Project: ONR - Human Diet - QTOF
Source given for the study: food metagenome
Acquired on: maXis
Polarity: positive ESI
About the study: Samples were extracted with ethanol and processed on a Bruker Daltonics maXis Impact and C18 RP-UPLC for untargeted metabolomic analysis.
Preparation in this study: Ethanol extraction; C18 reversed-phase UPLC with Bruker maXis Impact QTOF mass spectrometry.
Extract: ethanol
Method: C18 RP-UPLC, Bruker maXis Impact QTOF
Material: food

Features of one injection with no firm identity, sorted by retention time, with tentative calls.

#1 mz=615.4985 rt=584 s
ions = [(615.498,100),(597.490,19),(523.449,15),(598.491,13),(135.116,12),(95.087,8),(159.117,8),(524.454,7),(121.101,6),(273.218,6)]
Tentative composition C39H67O5+.

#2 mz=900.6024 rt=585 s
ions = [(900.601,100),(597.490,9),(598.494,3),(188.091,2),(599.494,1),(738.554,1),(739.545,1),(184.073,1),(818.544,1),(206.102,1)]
Tentative composition C46H87NNaO14+. Another ion of the same compound would help confirm this.

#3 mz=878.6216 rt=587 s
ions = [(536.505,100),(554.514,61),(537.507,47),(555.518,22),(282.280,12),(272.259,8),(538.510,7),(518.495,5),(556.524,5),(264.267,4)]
A weak lead: Hex2Cer 34:1;O3, C46H87NO14, [M+H]+. (p = 0.74).
Annotated peaks: 272.259 C16H34NO2+ | 282.280 C18H36NO+ | 518.495 C34H64NO2+ | 536.505 C34H66NO3+ | 554.514 C34H68NO4+

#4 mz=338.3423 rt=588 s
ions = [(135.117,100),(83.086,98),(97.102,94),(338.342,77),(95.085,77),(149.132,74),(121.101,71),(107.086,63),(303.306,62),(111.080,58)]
Ion C22H44NO+, likely [M+H]+ of C22H43NO; structure open. (p = 0.97).
Annotated peaks: 83.086 C6H11+ | 95.085 C7H11+ | 97.102 C7H13+ | 107.086 C8H11+ | 111.080 C7H11O+ | 121.101 C9H13+ | 135.117 C10H15+ | 149.132 C11H17+ | 303.306 C22H39+ | 338.342 C22H44NO+ (precursor)

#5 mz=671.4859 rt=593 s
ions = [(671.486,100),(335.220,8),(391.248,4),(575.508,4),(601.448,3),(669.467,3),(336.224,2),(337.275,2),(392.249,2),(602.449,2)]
Tentative composition C39H68NaO7+. This spectrum alone may not be enough to confirm it. (p = 0.63).
Annotated peaks: 335.220 C18H32NaO4+ | 337.275 C21H37O3+ | 391.248 C23H35O5+ | 601.448 C37H61O6+ | 671.486 C39H68NaO7+ (precursor)

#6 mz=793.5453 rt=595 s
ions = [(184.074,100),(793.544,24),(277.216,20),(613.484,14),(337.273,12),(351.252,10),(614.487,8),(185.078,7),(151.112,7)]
Neutral losses: C6H12O6 to 613.484. Small ions: 151.112 C10H15O+.

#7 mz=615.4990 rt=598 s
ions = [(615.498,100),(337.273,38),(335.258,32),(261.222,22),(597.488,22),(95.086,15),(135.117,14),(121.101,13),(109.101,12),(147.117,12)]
Ion formula C39H67O5+; adduct and structure open. (p = 1.00).
Annotated peaks: 95.086 C7H11+ | 109.101 C8H13+ | 121.101 C9H13+ | 135.117 C10H15+ | 147.117 C11H15+ | 261.222 C18H29O+ | 335.258 C21H35O3+ | 597.488 C39H65O4+ | 615.498 C39H67O5+ (precursor)

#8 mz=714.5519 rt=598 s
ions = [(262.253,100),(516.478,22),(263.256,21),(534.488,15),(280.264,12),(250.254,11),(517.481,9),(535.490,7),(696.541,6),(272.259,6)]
A weak lead: HexCer 34:2;O3, C40H75NO9, [M+H]+. (p = 0.53).
Annotated peaks: 250.254 C17H32N+ | 262.253 C18H32N+ | 272.259 C16H34NO2+ | 280.264 C18H34NO+ | 516.478 C34H62NO2+ | 696.541 C40H74NO8+

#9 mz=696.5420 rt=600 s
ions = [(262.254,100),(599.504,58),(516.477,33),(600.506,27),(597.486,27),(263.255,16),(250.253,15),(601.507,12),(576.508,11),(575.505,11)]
Ion C40H74NO8+, likely [M+H]+ of C40H73NO8; structure open. This scan alone may not settle the call. (p = 0.75).
Annotated peaks: 250.253 C17H32N+ | 262.254 C18H32N+ | 575.505 C37H67O4+ | 599.504 C39H67O4+

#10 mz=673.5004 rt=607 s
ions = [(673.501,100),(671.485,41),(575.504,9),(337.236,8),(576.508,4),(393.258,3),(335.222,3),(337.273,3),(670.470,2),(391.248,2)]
Tentative composition C39H70NaO7+. This scan alone may not settle the call.

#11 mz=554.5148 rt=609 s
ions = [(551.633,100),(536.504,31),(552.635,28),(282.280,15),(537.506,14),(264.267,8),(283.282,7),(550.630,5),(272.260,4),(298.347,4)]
Ion formula C34H68NO4+; adduct and structure open. Much of the strong signal is not assigned to this ion.

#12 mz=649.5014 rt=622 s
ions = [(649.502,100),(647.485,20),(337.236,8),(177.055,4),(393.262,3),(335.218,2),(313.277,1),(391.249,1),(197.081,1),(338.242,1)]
Tentative composition C37H70NaO7+.

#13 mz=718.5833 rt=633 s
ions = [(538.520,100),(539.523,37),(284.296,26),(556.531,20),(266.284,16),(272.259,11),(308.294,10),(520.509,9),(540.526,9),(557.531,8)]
Likely the lipid HexCer 34:0;O3 (C40H79NO9, [M+H]+). (p = 0.76).
Annotated peaks: 272.259 C16H34NO2+ | 284.296 C18H38NO+ | 520.509 C34H66NO2+ | 538.520 C34H68NO3+ | 556.531 C34H70NO4+ | 557.531 C38H69O2+

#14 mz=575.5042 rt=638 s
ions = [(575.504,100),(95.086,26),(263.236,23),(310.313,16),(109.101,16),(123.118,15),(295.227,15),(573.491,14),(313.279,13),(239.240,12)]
Ion C37H67O4+, likely [M+H-H2O]+ of C37H68O5; structure open.

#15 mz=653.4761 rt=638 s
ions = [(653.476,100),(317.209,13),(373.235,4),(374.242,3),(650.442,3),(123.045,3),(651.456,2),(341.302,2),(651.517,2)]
Ion formula C39H66NaO6+; adduct and structure open. Another ion of the same compound would help confirm this.

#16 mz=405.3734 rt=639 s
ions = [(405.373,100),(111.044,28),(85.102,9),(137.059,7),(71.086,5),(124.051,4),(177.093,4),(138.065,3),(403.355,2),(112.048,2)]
[M+H]+ of C27H48O2; a weak lead is 5-henicosylbenzene-1,3-diol, CCCCCCCCCCCCCCCCCCCCCc1cc(O)cc(O)c1 or something close to it. This scan alone may not settle the call. (p = 0.64).
Candidates for C27H48O2 [M+H]+, with the chance of each: 5-henicosylbenzene-1,3-diol, CCCCCCCCCCCCCCCCCCCCCc1cc(O)cc(O)c1: 0.64 | none of these: 0.36
Annotated peaks: 71.086 C5H11+ | 85.102 C6H13+ | 111.044 C6H7O2+ | 137.059 C8H9O2+ | 405.373 C27H49O2+ (precursor)

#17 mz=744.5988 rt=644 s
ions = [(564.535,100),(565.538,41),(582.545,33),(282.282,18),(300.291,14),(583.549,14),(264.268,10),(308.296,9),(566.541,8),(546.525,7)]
Lipid HexCer 36:1;O3 (C42H81NO9, [M+H]+); chains and positions are not fixed.

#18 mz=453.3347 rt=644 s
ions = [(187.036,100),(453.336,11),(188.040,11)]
Tentative composition C28H46NaO3+. (p = 0.58).
Candidates for C28H46O3 [M+Na]+, with the chance of each: Cc1c(O)cc2c(c1C=O)OC(C)(CCCC(C)CCCC(C)CCCC(C)C)CC2: 0.11 | Cc1cc(O)c(C=O)c2c1OC(C)(CCCC(C)CCCC(C)CCCC(C)C)CC2: 0.10 | CC(=O)c1c(O)ccc2c1OC(C)(CCCC(C)CCCC(C)CCCC(C)C)CC2: 0.06 | CC(=O)c1cc2c(cc1O)OC(C)(CCCC(C)CCCC(C)CCCC(C)C)CC2: 0.04 | none of these: 0.69
Annotated peaks: 187.036 C9H8NaO3+ | 453.336 C28H46NaO3+ (precursor)

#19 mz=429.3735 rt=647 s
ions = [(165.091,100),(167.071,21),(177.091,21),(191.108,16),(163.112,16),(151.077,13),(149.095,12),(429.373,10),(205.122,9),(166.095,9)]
Ion formula C29H49O2+; adduct and structure open. This scan alone may not settle the call. (p = 0.94).
Annotated peaks: 151.077 C9H11O2+ | 163.112 C11H15O+ | 165.091 C10H13O2+ | 177.091 C11H13O2+ | 191.108 C12H15O2+ | 205.122 C13H17O2+ | 429.373 C29H49O2+ (precursor)

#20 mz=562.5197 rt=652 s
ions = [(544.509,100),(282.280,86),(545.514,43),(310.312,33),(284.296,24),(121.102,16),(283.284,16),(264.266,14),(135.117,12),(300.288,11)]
A weak lead: Cer 36:3;O2, C36H67NO3, [M+H]+. (p = 0.54).
Annotated peaks: 121.102 C9H13+ | 135.117 C10H15+ | 282.280 C18H36NO+ | 284.296 C18H38NO+ | 310.312 C20H40NO+ | 544.509 C36H66NO2+

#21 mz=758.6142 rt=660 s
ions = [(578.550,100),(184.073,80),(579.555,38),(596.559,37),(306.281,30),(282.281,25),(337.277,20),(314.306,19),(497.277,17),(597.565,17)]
No annotation.

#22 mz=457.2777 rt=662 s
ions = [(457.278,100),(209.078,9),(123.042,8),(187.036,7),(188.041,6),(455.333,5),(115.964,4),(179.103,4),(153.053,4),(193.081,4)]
Tentative composition C22H42NaO8+. This scan alone may not settle the call.

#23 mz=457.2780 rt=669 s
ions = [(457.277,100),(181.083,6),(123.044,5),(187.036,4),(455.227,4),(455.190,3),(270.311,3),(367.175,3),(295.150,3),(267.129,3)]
Tentative composition C22H42NaO8+. This scan alone may not settle the call.

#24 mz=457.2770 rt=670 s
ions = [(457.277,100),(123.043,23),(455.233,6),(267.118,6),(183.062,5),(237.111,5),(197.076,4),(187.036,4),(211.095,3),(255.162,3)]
Tentative composition C22H42NaO8+. This scan alone may not settle the call.

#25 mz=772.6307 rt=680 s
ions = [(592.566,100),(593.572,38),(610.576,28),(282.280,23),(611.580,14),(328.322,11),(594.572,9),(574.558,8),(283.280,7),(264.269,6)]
Ion C44H86NO9+, likely [M+H]+ of C44H85NO9; structure open. Class: Sphingolipids. (p = 0.99).
Annotated peaks: 264.269 C18H34N+ | 282.280 C18H36NO+ | 328.322 C20H42NO2+ | 574.558 C38H72NO2+ | 592.566 C38H74NO3+

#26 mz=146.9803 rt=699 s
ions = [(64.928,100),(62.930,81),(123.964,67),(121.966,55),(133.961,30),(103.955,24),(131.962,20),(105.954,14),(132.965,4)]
Reads as inorganic or metal-containing ion. (p = 0.80)

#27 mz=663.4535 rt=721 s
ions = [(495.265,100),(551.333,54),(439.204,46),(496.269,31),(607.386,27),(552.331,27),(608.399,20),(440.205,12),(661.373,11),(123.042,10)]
Ion formula C42H64O4P+; adduct and structure open. This scan alone may not settle the call.

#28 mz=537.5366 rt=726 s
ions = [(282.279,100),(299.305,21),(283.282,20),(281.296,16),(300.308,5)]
[M+H]+ of C34H68N2O2; a weak lead is N-[2-(hexadecanoylamino)ethyl]hexadecanamide, CCCCCCCCCCCCCCCC(=O)NCCNC(=O)CCCCCCCCCCCCCCC or something close to it. (p = 0.68).
Candidates for C34H68N2O2 [M+H]+, with the chance of each: N-[2-(hexadecanoylamino)ethyl]hexadecanamide, CCCCCCCCCCCCCCCC(=O)NCCNC(=O)CCCCCCCCCCCCCCC: 0.68 | none of these: 0.32
Annotated peaks: 281.296 C18H37N2+ | 282.279 C18H36NO+

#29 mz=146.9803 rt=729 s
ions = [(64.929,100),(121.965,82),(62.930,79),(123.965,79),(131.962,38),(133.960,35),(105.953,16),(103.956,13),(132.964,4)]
Reads as inorganic or metal-containing ion. (p = 0.80)

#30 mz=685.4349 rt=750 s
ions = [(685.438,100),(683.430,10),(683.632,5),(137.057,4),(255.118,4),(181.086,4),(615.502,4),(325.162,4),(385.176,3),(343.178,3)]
Reads as siloxane background ion. This scan alone may not settle the call. (p = 0.70)

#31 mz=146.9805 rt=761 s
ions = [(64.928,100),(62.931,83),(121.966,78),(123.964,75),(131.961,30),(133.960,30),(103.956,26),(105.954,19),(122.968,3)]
Reads as inorganic or metal-containing ion. (p = 0.80)

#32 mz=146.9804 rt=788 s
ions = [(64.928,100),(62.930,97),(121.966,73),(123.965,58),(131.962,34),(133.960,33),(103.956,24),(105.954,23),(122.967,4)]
Reads as inorganic or metal-containing ion. (p = 0.80)

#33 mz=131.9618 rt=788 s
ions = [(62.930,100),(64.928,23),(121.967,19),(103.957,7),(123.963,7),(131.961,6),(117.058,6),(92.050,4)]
Reads as inorganic or metal-containing ion. (p = 0.80)

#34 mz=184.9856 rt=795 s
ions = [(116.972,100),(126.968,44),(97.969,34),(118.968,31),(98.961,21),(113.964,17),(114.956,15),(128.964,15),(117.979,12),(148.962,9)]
Reads as inorganic or metal-containing ion. (p = 0.80)
